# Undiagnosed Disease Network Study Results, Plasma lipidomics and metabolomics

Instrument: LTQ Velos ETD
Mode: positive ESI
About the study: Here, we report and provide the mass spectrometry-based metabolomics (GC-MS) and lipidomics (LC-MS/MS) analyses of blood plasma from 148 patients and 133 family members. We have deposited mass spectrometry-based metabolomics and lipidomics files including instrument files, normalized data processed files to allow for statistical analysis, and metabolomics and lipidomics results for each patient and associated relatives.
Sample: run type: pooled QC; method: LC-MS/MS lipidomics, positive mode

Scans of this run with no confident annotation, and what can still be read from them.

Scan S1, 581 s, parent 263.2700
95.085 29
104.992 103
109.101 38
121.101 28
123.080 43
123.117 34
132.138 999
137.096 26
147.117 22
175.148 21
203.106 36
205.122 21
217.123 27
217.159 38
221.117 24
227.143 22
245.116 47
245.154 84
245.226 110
Best ion formula, uncertain: C14H35N2O2+. (p = 0.74).
Fragment ions: 132.138 C7H18NO+

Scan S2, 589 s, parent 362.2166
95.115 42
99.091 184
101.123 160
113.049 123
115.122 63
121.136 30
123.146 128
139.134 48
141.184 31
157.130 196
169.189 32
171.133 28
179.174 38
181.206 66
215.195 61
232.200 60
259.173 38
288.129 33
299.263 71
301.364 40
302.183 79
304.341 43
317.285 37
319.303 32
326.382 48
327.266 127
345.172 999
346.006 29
The ion is C17H32NO7+. A better scan would help confirm this.

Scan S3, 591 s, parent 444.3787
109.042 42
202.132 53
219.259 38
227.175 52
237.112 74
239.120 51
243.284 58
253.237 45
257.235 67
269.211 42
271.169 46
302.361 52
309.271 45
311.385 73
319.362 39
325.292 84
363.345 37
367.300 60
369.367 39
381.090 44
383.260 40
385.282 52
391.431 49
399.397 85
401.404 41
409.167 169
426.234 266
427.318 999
Best ion formula, uncertain: C24H50N3O4+. A better scan would help confirm this. Some main peaks are unassigned, so the spectrum may be mixed.

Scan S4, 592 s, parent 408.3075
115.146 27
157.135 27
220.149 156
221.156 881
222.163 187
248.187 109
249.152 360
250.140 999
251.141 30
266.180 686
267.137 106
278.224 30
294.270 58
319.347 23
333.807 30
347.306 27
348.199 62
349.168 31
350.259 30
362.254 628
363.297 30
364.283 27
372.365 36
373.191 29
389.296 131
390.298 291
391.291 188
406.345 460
Best ion formula, uncertain: C22H43NNaO4+. Another ion of the same compound would help confirm this.

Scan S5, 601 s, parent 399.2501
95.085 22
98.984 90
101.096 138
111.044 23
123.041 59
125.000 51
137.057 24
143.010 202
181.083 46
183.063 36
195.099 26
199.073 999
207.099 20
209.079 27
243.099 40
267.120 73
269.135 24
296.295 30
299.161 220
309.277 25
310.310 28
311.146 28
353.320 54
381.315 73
[M+H]+ of C18H39O7P, probably Tri(butoxyethyl)phosphate, CCCCOCCOP(=O)(OCCOCCCC)OCCOCCCC. Class: Organic phosphoric acids and derivatives. (p = 0.90).
Fragment ions: 98.984 H4O4P+ | 101.096 C6H13O+ (*CCOCCCC) | 125.000 C2H6O4P+ | 143.010 C2H8O5P+ | 199.073 C6H16O5P+ | 299.161 C12H28O6P+ (*OP(=O)(OCCOCCCC)OCCOCCCC)
Chance of each structure for C18H39O7P [M+H]+: Tri(butoxyethyl)phosphate, CCCCOCCOP(=O)(OCCOCCCC)OCCOCCCC (0.90) | not listed (0.10)

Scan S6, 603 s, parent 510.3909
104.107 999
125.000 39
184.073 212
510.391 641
Probably LPC O-18:0, C26H56NO6P, as [M+H]+. (p = 0.76).
Fragment ions: 104.107 C5H14NO+ | 184.073 C5H15NO4P+ | 510.391 C26H57NO6P+ precursor

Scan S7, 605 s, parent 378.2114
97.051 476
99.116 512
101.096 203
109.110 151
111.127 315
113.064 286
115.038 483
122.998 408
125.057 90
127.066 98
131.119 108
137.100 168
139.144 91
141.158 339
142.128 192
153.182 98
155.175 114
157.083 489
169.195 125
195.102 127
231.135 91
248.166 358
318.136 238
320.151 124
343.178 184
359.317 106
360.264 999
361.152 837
Best ion formula, uncertain: C17H32NO8+. A better scan would help confirm this.

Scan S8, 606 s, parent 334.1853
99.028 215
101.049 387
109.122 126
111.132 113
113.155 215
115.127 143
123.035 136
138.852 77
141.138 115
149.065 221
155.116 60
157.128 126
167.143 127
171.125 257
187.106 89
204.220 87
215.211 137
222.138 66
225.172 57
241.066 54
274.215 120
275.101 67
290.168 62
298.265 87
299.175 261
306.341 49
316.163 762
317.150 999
Low-mass fragments fit 167.143 C11H19O+, 141.138 C8H17N2+. No formula scored well. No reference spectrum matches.

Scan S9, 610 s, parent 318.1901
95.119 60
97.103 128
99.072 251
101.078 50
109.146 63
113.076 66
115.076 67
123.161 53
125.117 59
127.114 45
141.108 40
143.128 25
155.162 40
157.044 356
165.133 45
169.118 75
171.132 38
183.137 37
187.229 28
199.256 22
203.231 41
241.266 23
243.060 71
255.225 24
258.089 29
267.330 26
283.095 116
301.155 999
The ion is C15H28NO6+. A better scan would help confirm this. Some main peaks are unassigned, so the spectrum may be mixed.

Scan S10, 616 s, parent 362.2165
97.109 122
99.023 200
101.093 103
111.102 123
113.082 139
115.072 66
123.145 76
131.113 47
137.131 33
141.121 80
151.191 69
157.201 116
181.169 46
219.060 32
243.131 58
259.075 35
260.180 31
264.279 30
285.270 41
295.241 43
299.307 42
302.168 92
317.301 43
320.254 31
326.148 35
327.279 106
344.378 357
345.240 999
The ion is C17H32NO7+. A better scan would help confirm this.

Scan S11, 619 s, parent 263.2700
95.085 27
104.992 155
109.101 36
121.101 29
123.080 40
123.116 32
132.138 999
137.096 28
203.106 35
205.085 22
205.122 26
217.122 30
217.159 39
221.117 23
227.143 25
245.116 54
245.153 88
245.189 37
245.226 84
Best ion formula, uncertain: C14H35N2O2+. (p = 0.74).
Fragment ions: 132.138 C7H18NO+

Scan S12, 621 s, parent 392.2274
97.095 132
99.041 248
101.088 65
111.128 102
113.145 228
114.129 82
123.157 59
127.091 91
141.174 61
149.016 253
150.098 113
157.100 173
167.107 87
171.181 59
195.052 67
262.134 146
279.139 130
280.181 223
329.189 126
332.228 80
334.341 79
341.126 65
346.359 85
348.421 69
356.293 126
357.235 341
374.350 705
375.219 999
Best ion formula, uncertain: C18H34NO8+. A better scan would help confirm this.

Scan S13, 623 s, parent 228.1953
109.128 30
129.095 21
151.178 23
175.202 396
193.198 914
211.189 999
The ion is C13H26NO2+. A better scan would help confirm this. Some main peaks are unassigned, so the spectrum may be mixed.

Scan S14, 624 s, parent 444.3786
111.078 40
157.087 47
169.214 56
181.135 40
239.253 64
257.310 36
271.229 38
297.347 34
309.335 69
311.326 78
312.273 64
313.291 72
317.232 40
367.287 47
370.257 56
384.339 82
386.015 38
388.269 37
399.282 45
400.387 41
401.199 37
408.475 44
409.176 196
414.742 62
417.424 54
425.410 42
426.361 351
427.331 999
Likely siloxane background ion. A better scan would help confirm this. (p = 0.93)

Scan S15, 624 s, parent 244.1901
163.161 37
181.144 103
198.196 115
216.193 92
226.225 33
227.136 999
The ion is C13H26NO3+. A better scan would help confirm this. Some main peaks are unassigned, so the spectrum may be mixed.
